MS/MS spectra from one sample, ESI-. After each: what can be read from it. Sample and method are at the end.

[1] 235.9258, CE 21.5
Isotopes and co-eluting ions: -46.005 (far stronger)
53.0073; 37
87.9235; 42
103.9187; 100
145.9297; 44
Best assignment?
Reads as inorganic or metal-containing ion. Elutes at 2.4 min.

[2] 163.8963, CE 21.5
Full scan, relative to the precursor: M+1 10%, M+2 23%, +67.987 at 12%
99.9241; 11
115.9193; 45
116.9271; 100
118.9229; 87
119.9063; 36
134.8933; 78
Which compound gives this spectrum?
Reads as inorganic or metal-containing ion. Elutes at 2.4 min.

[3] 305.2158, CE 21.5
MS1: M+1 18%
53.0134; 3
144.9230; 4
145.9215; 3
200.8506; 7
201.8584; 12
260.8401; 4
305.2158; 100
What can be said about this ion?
The ion is C16H33O3S-. This scan alone may not settle the call. Elutes at 2.4 min.

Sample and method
Organism: Solanum lycopersicum
Instrument: Thermo Q Exactive Plus Orbitrap
Preparation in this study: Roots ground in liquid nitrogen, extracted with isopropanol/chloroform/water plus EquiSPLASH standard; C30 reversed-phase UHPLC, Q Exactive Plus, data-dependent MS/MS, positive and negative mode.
Material: roots
Method: C30 reversed phase, negative mode
Strain: Moneymaker
Treatment: hypoxia (48 h waterlogging)
Extract: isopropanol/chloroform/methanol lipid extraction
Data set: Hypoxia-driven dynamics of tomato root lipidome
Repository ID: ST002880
